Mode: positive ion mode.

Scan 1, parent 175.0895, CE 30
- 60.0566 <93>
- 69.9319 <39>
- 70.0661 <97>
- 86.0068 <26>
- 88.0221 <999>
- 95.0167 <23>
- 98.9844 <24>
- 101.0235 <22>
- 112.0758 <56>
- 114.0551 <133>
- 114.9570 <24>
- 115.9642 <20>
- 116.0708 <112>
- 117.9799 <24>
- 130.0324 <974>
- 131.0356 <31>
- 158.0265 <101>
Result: Likely formula C7H14N2OS ([M+H]+, ion C7H15N2OS+). Estimated probability 0.87. tR 89 s.
Peak formulas, by exact mass: 70.0661: C4H8N+; 88.0221: C3H6NS+ (C4H9NO lost); 112.0758: C6H10NO+ (CH5NS lost); 130.0324: C5H8NOS+ (C2H7N lost)
Chance of each structure for C7H14N2OS [M+H]+: 0.36 N,N-dimethylmorpholine-4-carbothioamide, CN(C)C(=S)N1CCOCC1; 0.64 something else

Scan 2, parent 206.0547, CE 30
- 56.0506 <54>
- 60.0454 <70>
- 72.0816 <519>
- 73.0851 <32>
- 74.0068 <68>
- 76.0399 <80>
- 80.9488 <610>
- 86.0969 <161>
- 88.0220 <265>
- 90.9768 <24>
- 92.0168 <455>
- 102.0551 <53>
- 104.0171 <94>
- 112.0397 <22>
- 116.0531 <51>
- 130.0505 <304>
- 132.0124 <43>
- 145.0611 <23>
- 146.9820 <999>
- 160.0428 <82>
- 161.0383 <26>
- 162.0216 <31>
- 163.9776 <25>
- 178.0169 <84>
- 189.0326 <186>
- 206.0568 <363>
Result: Tentative composition C5H14NNaO4P+. tR 89 s.

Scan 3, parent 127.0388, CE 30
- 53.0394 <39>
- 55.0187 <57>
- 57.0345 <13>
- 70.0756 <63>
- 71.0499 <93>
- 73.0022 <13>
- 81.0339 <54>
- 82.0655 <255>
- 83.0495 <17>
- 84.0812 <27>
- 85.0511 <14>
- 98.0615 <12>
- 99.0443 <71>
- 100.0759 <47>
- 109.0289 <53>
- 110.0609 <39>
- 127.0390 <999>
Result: Mass differences fit H2O to 109.0289, CO to 99.0443, CH2O2 to 81.0339, C2H2O3 to 53.0394. Low-mass fragments fit 109.0289 C6H5O2+, 99.0443 C5H7O2+, 83.0495 C5H7O+, 81.0339 C5H5O+. Formula: undetermined. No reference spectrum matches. tR 98 s.

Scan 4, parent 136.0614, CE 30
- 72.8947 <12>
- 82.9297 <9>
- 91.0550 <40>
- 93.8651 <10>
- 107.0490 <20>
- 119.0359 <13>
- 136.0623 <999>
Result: Tentative composition C5H6N5+. Possibly formed in the source. tR 93 s.

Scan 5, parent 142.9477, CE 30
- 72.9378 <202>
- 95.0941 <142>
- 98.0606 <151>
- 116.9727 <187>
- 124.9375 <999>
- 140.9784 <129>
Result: Reads as inorganic or metal-containing ion. Estimated probability 0.65. tR 94 s.

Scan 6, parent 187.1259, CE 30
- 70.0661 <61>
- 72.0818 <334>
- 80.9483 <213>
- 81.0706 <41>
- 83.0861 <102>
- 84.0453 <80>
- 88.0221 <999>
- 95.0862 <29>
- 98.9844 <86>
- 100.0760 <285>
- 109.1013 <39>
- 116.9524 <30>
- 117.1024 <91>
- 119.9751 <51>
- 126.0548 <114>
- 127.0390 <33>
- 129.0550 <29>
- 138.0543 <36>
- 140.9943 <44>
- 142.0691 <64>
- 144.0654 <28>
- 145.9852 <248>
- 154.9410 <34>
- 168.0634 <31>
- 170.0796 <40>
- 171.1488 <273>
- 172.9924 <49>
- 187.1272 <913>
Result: Tentative composition C9H19N2S+. The call may need more than this one scan. Estimated probability 0.84. tR 90 s.
Peak formulas, by exact mass: 70.0661: C4H8N+; 72.0818: C4H10N+; 81.0706: C6H9+; 83.0861: C6H11+; 88.0221: C3H6NS+ (C6H13N lost); 142.0691: C7H12NS+ (C2H7N lost); 187.1272: C9H19N2S+ (precursor)
Chance of each structure for C9H18N2S [M+H]+: 0.53 3-cyclohexyl-1,1-dimethylthiourea, CN(C)C(=S)NC1CCCCC1; 0.47 something else

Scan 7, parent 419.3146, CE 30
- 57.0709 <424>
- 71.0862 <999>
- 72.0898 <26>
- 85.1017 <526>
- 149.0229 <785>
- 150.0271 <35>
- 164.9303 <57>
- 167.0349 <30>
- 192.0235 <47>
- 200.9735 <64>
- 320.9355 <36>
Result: Likely formula C26H42O4 ([M+H]+, ion C26H43O4+). The call may need more than this one scan. Estimated probability 0.71. tR 90 s.
Peak formulas, by exact mass: 57.0709: C4H9+; 71.0862: C5H11+; 85.1017: C6H13+; 149.0229: C8H5O3+

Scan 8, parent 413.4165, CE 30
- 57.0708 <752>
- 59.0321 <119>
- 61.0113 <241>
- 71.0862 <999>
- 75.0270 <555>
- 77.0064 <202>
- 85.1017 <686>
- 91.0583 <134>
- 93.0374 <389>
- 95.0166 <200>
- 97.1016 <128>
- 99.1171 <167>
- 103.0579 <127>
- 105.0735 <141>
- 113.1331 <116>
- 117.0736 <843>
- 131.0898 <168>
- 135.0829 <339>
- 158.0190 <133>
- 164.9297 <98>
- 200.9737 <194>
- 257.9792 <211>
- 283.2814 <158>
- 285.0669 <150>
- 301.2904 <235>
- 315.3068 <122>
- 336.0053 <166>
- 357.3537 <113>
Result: Low-mass fragments fit 113.1331 C8H17+, 99.1171 C7H15+, 97.1016 C7H13+, 85.1017 C6H13+, 71.0862 C5H11+. Formula: undetermined. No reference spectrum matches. tR 89 s.

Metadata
Organism: Homo sapiens
Mass spectrometer: Agilent 6545 QTOF
Extract: 80% methanol
Genotype: KDM2B knockdown (shKDM2B)
Material: breast cancer cells
Strain: MDA-MB-231
Run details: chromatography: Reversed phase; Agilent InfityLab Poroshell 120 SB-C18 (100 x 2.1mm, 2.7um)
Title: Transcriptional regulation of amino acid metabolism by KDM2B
